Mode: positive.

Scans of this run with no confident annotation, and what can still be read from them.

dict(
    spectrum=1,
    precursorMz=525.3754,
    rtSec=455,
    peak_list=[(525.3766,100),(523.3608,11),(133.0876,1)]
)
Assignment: Ion C28H54NaO7+, likely [M+Na]+ of C28H54O7; structure open.

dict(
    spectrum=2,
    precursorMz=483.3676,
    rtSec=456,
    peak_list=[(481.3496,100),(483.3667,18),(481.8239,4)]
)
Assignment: Ion formula probably C28H51O6+. This scan alone may not settle the call.

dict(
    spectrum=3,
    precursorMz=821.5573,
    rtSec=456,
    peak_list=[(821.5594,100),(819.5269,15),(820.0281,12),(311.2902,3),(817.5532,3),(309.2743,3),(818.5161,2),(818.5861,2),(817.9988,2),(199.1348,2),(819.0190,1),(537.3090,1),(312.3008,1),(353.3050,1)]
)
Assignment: No formula scored well. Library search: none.

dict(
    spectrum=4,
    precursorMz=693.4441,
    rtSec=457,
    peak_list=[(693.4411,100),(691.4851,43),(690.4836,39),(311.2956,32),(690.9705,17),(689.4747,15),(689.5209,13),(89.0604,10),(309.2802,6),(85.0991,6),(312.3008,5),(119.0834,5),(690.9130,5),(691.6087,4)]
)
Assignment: No formula scored well. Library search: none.

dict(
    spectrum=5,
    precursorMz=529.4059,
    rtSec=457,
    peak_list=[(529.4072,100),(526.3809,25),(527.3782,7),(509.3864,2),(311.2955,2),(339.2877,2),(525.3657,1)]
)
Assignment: Ion formula probably C28H58NaO7+. This ion alone may not settle the call.

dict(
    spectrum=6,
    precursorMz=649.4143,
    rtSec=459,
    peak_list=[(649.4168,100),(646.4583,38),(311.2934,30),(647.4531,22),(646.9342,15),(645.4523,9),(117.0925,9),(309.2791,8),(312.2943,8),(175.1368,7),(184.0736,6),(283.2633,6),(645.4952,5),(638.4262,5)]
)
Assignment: No formula scored well. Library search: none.

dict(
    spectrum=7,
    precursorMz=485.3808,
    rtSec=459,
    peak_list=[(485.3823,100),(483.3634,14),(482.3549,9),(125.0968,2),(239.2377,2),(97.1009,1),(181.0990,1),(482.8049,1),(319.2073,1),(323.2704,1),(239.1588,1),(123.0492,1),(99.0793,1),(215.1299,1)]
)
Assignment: Ion formula probably C26H54NaO6+.

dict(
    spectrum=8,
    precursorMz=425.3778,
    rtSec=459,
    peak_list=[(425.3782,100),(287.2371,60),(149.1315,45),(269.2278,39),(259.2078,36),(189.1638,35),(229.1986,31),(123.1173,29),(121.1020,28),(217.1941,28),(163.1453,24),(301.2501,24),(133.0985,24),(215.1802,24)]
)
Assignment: Ion formula C30H49O+; adduct and structure open.

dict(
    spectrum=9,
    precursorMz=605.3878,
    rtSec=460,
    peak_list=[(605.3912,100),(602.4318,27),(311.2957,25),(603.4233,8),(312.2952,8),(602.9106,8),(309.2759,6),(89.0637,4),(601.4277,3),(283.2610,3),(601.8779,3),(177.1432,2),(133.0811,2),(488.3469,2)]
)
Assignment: No formula scored well. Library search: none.

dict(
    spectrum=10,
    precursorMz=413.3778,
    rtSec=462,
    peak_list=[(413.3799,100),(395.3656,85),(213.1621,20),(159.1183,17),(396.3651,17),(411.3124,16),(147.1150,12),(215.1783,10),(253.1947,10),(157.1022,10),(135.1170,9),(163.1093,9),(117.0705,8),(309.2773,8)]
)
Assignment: Mass differences fit H2O to 395.3656. Formula candidates: C29H49O+, score 0.88. If C29H49O+: assigned ions: 395.3656 C29H47+, 215.1783 C16H23+, 135.1170 C10H15+, 117.0705 C9H9+. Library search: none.

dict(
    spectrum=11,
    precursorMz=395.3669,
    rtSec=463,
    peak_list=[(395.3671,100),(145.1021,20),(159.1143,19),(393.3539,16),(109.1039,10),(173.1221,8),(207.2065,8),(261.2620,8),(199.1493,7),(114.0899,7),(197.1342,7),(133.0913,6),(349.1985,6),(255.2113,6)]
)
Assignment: Ion formula probably C29H47+. This scan alone may not settle the call.

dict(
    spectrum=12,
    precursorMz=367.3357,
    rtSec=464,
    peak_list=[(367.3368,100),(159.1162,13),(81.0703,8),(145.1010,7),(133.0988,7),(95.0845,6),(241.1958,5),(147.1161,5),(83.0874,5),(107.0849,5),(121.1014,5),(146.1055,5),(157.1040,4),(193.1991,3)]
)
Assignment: [M+H-2H2O]+ of C27H46O2; a weak lead is cholest-5-ene-3beta,24-diol, CC(C)C(O)CCC(C)C1CCC2C3CC=C4CC(O)CCC4(C)C3CCC12C or something close to it.

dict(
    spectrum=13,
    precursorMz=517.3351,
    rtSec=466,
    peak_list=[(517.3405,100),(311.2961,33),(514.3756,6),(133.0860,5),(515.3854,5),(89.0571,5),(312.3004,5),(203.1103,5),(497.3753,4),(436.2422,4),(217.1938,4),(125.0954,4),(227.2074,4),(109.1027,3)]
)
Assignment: Small ions: 133.0860 C6H13O3+. Commonly read as 133.0860 (polyethylene glycol unit), though other structures fit. No formula scored well. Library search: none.

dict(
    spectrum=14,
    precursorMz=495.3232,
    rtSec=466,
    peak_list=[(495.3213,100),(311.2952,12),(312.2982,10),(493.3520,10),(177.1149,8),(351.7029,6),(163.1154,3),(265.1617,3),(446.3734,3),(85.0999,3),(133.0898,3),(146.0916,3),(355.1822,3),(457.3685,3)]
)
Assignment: Small ions: 146.0916 C5H12N3O2+. No formula scored well. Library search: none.

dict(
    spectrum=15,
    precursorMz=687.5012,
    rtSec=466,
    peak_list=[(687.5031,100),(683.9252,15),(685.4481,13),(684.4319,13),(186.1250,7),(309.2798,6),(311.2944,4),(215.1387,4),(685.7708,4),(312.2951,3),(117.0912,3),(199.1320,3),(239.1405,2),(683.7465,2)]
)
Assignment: Small ions: 117.0912 C6H13O2+. No formula scored well. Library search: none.

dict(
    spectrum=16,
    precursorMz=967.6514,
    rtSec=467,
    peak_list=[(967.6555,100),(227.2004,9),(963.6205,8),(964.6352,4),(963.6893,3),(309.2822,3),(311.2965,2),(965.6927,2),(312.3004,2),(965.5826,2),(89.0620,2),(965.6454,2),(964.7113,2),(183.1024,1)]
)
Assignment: Ion formula probably C48H96NaO17+. This ion alone may not settle the call.

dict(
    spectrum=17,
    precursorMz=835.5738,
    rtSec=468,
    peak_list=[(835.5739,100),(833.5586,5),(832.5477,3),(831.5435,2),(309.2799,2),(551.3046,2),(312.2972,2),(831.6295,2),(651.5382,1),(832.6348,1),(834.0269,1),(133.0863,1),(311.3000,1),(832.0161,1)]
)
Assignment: Ion formula probably C42H84NaO14+. This ion alone may not settle the call.

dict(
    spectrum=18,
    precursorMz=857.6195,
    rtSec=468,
    peak_list=[(311.2943,100,"C20H39O2+"),(312.2979,27),(857.6224,22,"precursor"),(853.5841,16),(854.5638,15),(855.5698,14),(227.2025,8),(133.0851,7,"C6H13O3+"),(856.0580,6),(855.0367,6),(177.1096,5),(309.2737,4)]
)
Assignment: Ion formula probably C44H89O15+. This scan alone may not settle the call.
Ranked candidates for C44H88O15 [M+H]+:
- CCCCCCCCCCCCCCCCCC(=O)OCCOCCOCCOCCOCCOCCOCCOCCOCCOCCOCCOCCOCCO (in silico), p=0.12
- not listed, p=0.88

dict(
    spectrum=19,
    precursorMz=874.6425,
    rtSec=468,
    peak_list=[(311.2940,100,"C20H39O2+"),(874.6417,46,"precursor"),(312.2977,22),(871.5580,15),(133.0856,14,"C6H13O3+"),(872.5715,13),(309.2787,10,"C20H37O2+"),(227.2014,9),(595.3330,7),(871.0514,7),(215.1319,6),(177.1097,5),(313.3061,4),(858.6219,4)]
)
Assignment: Ion C44H92NO15+, likely [M+NH4]+ of C44H88O15; structure open. This scan alone may not settle the call.
Ranked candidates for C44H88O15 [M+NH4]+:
- CCCCCCCCCCCCCCCCCC(=O)OCCOCCOCCOCCOCCOCCOCCOCCOCCOCCOCCOCCOCCO (in silico), p=0.16
- not listed, p=0.84

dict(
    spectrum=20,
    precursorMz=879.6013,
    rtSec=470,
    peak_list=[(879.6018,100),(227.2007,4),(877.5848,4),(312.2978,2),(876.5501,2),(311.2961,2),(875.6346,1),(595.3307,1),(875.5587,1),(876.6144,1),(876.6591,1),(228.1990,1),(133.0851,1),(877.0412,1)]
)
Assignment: Ion formula probably C44H88NaO15+. This ion alone may not settle the call.

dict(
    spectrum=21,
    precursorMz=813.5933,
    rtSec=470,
    peak_list=[(311.2944,100,"C20H39O2+"),(312.2998,21),(813.5913,13,"precursor"),(810.5266,8),(89.0595,8,"C4H9O2+"),(133.0877,6),(809.5557,4),(811.5654,4)]
)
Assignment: [M+H]+ of C42H84O14; a weak lead is CCCCCCCCCCCCCCCCCC(=O)OCCOCCOCCOCCOCCOCCOCCOCCOCCOCCOCCOCCO or something close to it. This scan alone may not settle the call.
Ranked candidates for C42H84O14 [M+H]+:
- CCCCCCCCCCCCCCCCCC(=O)OCCOCCOCCOCCOCCOCCOCCOCCOCCOCCOCCOCCO, p=0.54
- CCCCCCCCC(CCCCCCCC)C(=O)OCCOCCOCCOCCOCCOCCOCCOCCOCCOCCOCCOCCO, p=0.03
- not listed, p=0.43

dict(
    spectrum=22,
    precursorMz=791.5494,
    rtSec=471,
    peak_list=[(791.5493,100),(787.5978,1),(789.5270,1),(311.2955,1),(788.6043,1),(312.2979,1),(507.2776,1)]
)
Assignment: Ion formula C40H80NaO13+; adduct and structure open. This ion alone may not settle the call.

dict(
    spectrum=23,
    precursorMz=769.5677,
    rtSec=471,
    peak_list=[(311.2946,100,"C20H39O2+"),(312.2980,24),(769.5696,12,"precursor"),(133.0867,9),(89.0621,5),(766.5173,5)]
)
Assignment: Ion C40H81O13+, likely [M+H]+ of C40H80O13; structure open. This scan alone may not settle the call.
Ranked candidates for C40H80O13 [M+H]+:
- CCCCCCCCCCCCCCCCCC(=O)OCCOCCOCCOCCOCCOCCOCCOCCOCCOCCOCCO, p=0.38
- not listed, p=0.62

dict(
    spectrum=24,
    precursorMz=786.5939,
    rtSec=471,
    peak_list=[(311.2945,100,"C20H39O2+"),(786.5938,59,"precursor"),(312.2980,29),(507.2760,8),(133.0853,7,"C6H13O3+"),(89.0588,7,"C4H9O2+"),(784.5490,6),(769.5692,6,"C40H81O13+ (loss of NH3)"),(783.4959,6),(784.5148,5),(313.3038,4)]
)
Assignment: [M+NH4]+ of C40H80O13; a weak lead is CCCCCCCCCCCCCCCCCC(=O)OCCOCCOCCOCCOCCOCCOCCOCCOCCOCCOCCO or something close to it.
Ranked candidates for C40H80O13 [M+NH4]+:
- CCCCCCCCCCCCCCCCCC(=O)OCCOCCOCCOCCOCCOCCOCCOCCOCCOCCOCCO, p=0.63
- not listed, p=0.37

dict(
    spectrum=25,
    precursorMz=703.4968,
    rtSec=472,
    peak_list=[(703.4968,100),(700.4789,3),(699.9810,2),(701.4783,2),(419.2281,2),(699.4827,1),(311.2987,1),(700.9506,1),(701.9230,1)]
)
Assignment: Ion formula probably C36H72NaO11+. This scan alone may not settle the call.

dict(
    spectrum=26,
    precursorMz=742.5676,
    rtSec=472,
    peak_list=[(311.2947,100,"C20H39O2+"),(742.5663,40,"precursor"),(312.2981,22),(463.2504,9),(725.5416,7,"C38H77O12+ (loss of NH3)"),(89.0591,6,"C4H9O2+"),(726.5426,5),(133.0869,5)]
)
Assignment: Ion formula probably C38H80NO12+. This ion alone may not settle the call.

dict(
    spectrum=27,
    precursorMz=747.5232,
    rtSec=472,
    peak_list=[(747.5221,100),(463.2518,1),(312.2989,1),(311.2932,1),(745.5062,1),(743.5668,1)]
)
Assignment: [M+Na]+ of C38H76O12; a weak lead is CCCCCCCCCCCCCCCCCC(=O)OCCOCCOCCOCCOCCOCCOCCOCCOCCOCCO or something close to it.

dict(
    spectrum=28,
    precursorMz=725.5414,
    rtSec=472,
    peak_list=[(311.2945,100,"C20H39O2+"),(312.2975,25),(725.5422,14,"precursor"),(89.0598,6,"C4H9O2+"),(133.0869,6),(177.1122,5,"C8H17O4+"),(723.4755,4)]
)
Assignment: [M+H]+ of C38H76O12; a weak lead is CCCCCCCCCCCCCCCCCC(=O)OCCOCCOCCOCCOCCOCCOCCOCCOCCOCCO or something close to it.
Ranked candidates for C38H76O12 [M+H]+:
- CCCCCCCCCCCCCCCCCC(=O)OCCOCCOCCOCCOCCOCCOCCOCCOCCOCCO, p=0.58
- not listed, p=0.42

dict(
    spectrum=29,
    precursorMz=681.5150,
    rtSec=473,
    peak_list=[(311.2950,100,"C20H39O2+"),(312.2983,27),(681.5120,12,"precursor"),(679.4473,6),(133.0856,6,"C6H13O3+"),(89.0600,5,"C4H9O2+")]
)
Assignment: [M+H]+ of C36H72O11; a weak lead is CCCCCCCCCCCCCCCCCC(=O)OCCOCCOCCOCCOCCOCCOCCOCCOCCO or something close to it. Likely class: Fatty Acyls.
Ranked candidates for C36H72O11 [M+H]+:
- CCCCCCCCCCCCCCCCCC(=O)OCCOCCOCCOCCOCCOCCOCCOCCOCCO, p=0.67
- not listed, p=0.33
